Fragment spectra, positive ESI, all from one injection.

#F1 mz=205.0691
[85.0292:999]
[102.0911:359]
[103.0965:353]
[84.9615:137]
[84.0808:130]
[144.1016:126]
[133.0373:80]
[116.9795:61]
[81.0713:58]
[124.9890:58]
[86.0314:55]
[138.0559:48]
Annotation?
By mass alone: 84.0808 C5H10N+. Elutes at 0.2 min.

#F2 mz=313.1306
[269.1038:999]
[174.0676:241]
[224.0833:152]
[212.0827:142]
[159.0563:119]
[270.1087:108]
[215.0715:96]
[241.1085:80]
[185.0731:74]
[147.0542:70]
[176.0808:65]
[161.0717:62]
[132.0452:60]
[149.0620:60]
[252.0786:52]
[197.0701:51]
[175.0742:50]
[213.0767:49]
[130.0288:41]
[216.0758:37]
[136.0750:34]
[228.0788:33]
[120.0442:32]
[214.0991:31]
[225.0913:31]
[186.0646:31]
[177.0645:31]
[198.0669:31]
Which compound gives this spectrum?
Tentative formulas, best first: C16H17N4O3+ (68% of fragment height). If right, neutral C16H16N4O3, [M+H]+. Assuming C16H17N4O3+: fragments: 269.1038 C14H13N4O2+, 241.1085 C13H13N4O+, 224.0833 C13H10N3O+, 215.0715 C13H11O3+, 212.0827 C12H10N3O+, 174.0676 C9H8N3O+, 161.0717 C9H9N2O+, 159.0563 C9H7N2O+, 132.0452 C8H6NO+. Elutes at 2.9 min.

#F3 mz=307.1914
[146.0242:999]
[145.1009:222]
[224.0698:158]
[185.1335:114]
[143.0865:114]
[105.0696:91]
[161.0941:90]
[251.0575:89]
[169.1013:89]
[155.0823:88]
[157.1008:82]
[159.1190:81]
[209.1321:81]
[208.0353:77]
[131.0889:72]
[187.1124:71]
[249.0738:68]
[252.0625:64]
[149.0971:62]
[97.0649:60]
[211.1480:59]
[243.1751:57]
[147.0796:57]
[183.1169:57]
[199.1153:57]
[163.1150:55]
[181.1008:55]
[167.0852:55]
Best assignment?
Ion formula probably C18H27O4+. Some main peaks are unassigned, so the spectrum may be mixed. Elutes at 3.0 min.

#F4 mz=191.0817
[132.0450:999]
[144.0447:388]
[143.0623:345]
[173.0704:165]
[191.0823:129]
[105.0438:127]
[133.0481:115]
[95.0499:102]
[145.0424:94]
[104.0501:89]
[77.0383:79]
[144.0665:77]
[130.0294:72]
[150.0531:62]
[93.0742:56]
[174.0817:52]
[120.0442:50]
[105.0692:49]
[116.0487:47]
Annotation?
Ion formula probably C10H11N2O2+. Confidence 0.79. Elutes at 2.0 min.
Fragment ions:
m/z 191.0823 precursor
m/z 144.0447 C9H6NO+
m/z 132.0450 C8H6NO+
m/z 120.0442 C7H6NO+
m/z 104.0501 C7H6N+
m/z 95.0499 C6H7O+
m/z 77.0383 C6H5+

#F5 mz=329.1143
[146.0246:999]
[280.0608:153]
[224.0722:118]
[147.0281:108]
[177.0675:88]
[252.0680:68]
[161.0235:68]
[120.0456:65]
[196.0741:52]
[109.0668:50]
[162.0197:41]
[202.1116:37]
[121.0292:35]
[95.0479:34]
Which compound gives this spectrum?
Ion C17H17N2O5+, likely [M+H]+ of C17H16N2O5; structure open. Confidence 0.88. Elutes at 2.8 min.
Fragment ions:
m/z 280.0608 C16H10NO4+
m/z 224.0722 C14H10NO2+
m/z 161.0235 C9H5O3+
m/z 120.0456 C7H6NO+

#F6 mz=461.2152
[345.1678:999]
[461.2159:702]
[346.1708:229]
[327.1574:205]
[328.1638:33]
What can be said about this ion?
Ion formula probably C23H34NaO8+. Confidence 0.79. Elutes at 2.8 min.
Fragment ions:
m/z 461.2159 precursor
m/z 345.1678 C18H26NaO5+
m/z 327.1574 C18H24NaO4+

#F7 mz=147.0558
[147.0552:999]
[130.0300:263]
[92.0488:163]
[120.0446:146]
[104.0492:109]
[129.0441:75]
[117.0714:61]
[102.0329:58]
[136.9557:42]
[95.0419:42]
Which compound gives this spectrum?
Ion C8H7N2O+, likely [M+H]+ of C8H6N2O; structure open. The call may need more than this one scan. Confidence 0.70. Elutes at 1.7 min.
Candidates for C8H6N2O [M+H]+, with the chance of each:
4-quinazolinol, Oc1ncnc2ccccc12: 0.09
2H-phthalazin-1-one, O=c1[nH]ncc2ccccc12: 0.03
something else: 0.88
Fragment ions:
m/z 147.0552 precursor
m/z 120.0446 C7H6NO+
m/z 104.0492 C7H6N+
m/z 92.0488 C6H6N+

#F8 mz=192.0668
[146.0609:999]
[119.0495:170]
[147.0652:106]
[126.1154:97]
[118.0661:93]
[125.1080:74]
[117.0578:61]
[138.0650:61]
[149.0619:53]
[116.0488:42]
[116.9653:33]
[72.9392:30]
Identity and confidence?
[M+H]+ of C10H9NO3; best candidate, uncertain: 5-hydroxyindole-3-acetic acid, O=C(O)Cc1c[nH]c2ccc(O)cc12. Confidence 0.61. Elutes at 1.5 min.
Candidates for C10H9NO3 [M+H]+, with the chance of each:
5-hydroxyindole-3-acetic acid, O=C(O)Cc1c[nH]c2ccc(O)cc12: 0.61
something else: 0.39
Fragment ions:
m/z 146.0609 C9H8NO+
m/z 119.0495 C8H7O+
m/z 118.0661 C8H8N+

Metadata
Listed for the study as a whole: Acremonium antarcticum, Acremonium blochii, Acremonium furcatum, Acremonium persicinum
Mass spectrometer: impact HD
Preparation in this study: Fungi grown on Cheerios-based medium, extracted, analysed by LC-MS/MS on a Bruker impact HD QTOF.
Medium: Cheerios-based medium
Method: LC-MS/MS, Bruker impact HD
Project: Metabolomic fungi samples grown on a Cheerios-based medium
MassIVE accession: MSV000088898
